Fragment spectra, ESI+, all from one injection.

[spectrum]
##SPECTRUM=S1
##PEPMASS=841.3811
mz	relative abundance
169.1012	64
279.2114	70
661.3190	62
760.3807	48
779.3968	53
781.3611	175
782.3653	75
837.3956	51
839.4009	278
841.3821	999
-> Ion formula probably C39H62NaO18+. This ion alone may not settle the call. RT = 6.0 min

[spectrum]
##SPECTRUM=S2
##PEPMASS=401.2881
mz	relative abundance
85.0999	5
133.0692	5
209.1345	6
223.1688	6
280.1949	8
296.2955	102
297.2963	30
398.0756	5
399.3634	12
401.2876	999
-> The ion is C20H42NaO6+. This ion alone may not settle the call. RT = 5.8 min

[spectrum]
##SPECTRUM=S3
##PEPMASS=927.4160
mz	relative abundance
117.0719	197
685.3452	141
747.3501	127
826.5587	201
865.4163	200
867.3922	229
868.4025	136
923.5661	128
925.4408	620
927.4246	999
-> Ion formula probably C43H68NaO20+. This scan alone may not settle the call. RT = 6.0 min.
Annotated peaks: m/z 927.4246 C43H68NaO20+ (precursor); m/z 867.3922 C41H64NaO18+ (C2H4O2 lost); m/z 865.4163 C42H66NaO17+ (CH2O3 lost); m/z 747.3501 C37H56NaO14+

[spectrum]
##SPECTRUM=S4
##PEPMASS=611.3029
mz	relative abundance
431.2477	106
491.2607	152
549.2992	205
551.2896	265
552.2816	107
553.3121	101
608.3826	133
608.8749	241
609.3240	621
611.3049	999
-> Ion formula probably C29H48NaO12+. This scan alone may not settle the call. RT = 5.8 min

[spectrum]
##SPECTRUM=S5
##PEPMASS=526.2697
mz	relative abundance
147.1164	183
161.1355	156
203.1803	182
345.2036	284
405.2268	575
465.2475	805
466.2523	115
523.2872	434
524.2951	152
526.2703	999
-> By mass alone: 147.1164 C11H15+. RT = 5.8 min

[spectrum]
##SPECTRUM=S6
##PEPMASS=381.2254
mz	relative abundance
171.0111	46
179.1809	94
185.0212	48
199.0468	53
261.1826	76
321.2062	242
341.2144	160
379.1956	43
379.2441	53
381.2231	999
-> Ion formula probably C19H34NaO6+. This scan alone may not settle the call. RT = 6.1 min

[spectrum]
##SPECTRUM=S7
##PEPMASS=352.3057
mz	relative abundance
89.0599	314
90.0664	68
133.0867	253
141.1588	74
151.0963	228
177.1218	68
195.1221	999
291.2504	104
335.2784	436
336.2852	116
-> Ion formula probably C18H42NO5+. This scan alone may not settle the call. RT = 5.8 min.
Possible structures for C18H38O5 [M+NH4]+ (probability): 2-[2-[2-(2-decoxyethoxy)ethoxy]ethoxy]ethanol, CCCCCCCCCCOCCOCCOCCOCCO 39%; other 61%
Annotated peaks: m/z 335.2784 C18H39O5+ (NH3 lost); m/z 195.1221 C8H19O5+; m/z 151.0963 C6H15O4+

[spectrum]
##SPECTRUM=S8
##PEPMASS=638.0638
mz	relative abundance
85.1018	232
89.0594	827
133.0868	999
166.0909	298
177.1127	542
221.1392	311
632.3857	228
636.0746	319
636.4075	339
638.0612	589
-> By mass alone: 89.0594 C4H9O2+, 85.1018 C6H13+. Commonly read as 89.0594 (polyethylene glycol unit), though other structures fit. RT = 6.1 min

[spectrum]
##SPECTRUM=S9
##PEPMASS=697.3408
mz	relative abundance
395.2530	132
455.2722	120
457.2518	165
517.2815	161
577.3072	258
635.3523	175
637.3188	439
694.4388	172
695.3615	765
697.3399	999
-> Ion formula probably C33H54NaO14+. This scan alone may not settle the call. RT = 5.9 min

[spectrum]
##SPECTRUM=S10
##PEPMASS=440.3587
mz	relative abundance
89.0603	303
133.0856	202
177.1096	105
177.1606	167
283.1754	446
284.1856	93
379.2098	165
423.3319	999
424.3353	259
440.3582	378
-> Tentatively CCCCCCCCCCOCCOCCOCCOCCOCCOCCO or a related isomer (C22H46O7, [M+NH4]+). Class: Organooxygen compounds. RT = 5.9 min.
Possible structures for C22H46O7 [M+NH4]+ (probability): CCCCCCCCCCOCCOCCOCCOCCOCCOCCO 60%; CC(C)CCCCCCCOCCOCCOCCOCCOCCOCCO 5%; CCCCCC(CCC)COCCOCCOCCOCCOCCOCCO 3%; other 32%
Annotated peaks: m/z 440.3582 C22H50NO7+ (precursor); m/z 423.3319 C22H47O7+ (NH3 lost); m/z 283.1754 C12H27O7+; m/z 89.0603 C4H9O2+

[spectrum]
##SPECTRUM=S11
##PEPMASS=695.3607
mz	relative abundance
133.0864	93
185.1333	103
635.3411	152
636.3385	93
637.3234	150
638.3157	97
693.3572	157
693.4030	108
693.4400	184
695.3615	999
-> Ion formula probably C34H56NaO13+. This scan alone may not settle the call. RT = 6.0 min

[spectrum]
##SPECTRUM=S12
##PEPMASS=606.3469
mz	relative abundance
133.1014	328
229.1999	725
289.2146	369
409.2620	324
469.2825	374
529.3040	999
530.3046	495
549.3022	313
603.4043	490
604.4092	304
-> Ion formula probably C29H52NO12+. This scan alone may not settle the call. RT = 6.0 min

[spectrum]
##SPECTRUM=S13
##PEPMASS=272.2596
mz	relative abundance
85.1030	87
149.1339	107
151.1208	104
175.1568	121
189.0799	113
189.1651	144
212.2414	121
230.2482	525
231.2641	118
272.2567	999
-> The ion is C16H34NO2+. This scan alone may not settle the call. RT = 6.0 min

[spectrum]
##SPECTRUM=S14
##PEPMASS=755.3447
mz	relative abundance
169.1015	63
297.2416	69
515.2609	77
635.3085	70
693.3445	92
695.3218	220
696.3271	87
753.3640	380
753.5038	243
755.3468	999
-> Precursor loses C2H4O2 to 695.3218. By mass alone: 169.1015 C13H13+. RT = 5.9 min

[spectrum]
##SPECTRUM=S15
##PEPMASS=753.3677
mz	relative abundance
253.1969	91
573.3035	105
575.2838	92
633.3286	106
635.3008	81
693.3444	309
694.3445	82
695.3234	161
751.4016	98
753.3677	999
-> Ion formula probably C36H58NaO15+. RT = 5.8 min.
Annotated peaks: m/z 753.3677 C36H58NaO15+ (precursor); m/z 693.3444 C34H54NaO13+ (C2H4O2 lost); m/z 635.3008 C31H48NaO12+; m/z 633.3286 C34H49O11+; m/z 575.2838 C29H44NaO10+; m/z 573.3035 C30H46NaO9+

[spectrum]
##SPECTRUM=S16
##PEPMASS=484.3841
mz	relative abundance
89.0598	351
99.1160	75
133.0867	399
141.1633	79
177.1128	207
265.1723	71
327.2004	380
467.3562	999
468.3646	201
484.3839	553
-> Tentatively CCCCCCCCCCOCCOCCOCCOCCOCCOCCOCCO or a related isomer (C24H50O8, [M+NH4]+). Class: Organooxygen compounds. RT = 5.9 min.
Possible structures for C24H50O8 [M+NH4]+ (probability): CCCCCCCCCCOCCOCCOCCOCCOCCOCCOCCO 57%; CC(C)CCCCCCCOCCOCCOCCOCCOCCOCCOCCO 6%; other 37%
Annotated peaks: m/z 484.3839 C24H54NO8+ (precursor); m/z 467.3562 C24H51O8+ (NH3 lost); m/z 327.2004 C14H31O8+; m/z 141.1633 C10H21+; m/z 99.1160 C7H15+; m/z 89.0598 C4H9O2+

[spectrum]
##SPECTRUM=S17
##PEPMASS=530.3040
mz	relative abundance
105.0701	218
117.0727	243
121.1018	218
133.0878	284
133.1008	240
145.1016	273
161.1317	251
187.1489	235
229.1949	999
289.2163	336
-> By mass alone: 161.1317 C12H17+, 145.1016 C11H13+, 121.1018 C9H13+, 105.0701 C8H9+. RT = 6.0 min

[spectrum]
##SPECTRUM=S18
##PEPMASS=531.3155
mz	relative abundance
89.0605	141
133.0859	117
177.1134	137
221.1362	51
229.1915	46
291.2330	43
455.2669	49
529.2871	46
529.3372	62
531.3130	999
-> Ion formula probably C27H47O10+. This scan alone may not settle the call. RT = 6.1 min

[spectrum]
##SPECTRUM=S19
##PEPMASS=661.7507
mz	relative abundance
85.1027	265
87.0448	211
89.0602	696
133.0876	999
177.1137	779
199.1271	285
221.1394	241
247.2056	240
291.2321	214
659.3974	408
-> By mass alone: 89.0602 C4H9O2+, 87.0448 C4H7O2+. Commonly read as 89.0602 (polyethylene glycol unit), though other structures fit. RT = 6.1 min

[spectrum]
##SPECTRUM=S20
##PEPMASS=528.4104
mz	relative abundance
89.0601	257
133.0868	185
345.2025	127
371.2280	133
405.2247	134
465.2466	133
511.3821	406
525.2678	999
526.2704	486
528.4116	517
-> Ion formula probably C26H58NO9+. This scan alone may not settle the call. Much of the strong signal is not assigned to this ion. RT = 5.9 min

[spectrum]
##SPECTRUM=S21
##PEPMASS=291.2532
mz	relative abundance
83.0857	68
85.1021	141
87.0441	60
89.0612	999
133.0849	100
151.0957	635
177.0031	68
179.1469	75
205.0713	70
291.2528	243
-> The ion is C16H35O4+. This scan alone may not settle the call. RT = 5.8 min

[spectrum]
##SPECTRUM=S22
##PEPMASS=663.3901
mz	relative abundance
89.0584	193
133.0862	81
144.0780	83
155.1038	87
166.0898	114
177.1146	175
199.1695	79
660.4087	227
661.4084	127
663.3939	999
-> Ion formula probably C33H59O13+. This scan alone may not settle the call. RT = 6.0 min

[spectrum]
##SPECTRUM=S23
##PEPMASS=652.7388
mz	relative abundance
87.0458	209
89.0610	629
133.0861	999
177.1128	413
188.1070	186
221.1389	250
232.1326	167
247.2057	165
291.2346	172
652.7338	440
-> No annotation. RT = 6.1 min

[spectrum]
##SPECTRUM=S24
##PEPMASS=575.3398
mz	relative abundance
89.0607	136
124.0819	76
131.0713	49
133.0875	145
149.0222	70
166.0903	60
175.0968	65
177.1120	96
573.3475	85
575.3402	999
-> Unknown. RT = 6.1 min

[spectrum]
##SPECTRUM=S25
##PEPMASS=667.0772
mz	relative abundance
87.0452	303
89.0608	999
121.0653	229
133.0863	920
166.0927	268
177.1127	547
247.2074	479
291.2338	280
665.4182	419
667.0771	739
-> By mass alone: 121.0653 C8H9O+. RT = 6.1 min

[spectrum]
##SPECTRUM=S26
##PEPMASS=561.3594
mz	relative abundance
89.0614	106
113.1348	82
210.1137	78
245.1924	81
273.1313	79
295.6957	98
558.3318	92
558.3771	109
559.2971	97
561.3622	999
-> The ion is C27H54NaO10+. This ion alone may not settle the call. RT = 5.9 min

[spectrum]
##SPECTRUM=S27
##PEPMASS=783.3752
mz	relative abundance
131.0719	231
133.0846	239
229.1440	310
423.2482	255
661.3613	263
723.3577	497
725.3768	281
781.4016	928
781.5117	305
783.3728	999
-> Not annotated. RT = 6.0 min

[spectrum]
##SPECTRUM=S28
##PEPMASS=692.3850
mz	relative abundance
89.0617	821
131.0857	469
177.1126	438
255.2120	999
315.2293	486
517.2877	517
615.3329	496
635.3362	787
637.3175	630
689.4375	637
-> Ion formula probably C33H58NO14+. This scan alone may not settle the call. RT = 6.1 min

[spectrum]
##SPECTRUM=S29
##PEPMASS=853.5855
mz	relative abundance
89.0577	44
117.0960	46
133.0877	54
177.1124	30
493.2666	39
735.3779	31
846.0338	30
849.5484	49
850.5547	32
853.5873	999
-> Ion formula probably C42H86NaO15+. This ion alone may not settle the call. RT = 6.1 min

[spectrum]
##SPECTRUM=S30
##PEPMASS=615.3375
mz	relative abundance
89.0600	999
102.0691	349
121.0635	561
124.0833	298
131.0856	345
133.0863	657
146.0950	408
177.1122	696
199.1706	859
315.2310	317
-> By mass alone: 131.0856 C10H11+, 89.0600 C4H9O2+. Commonly read as 89.0600 (polyethylene glycol unit), though other structures fit. RT = 6.1 min

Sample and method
Organism or sample type: Homo sapiens
Mass spectrometer: maXis impact HD
This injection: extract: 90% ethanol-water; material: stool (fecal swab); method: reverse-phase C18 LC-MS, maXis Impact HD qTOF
Dataset: American Gut Phase 1 - Metabolomics
MassIVE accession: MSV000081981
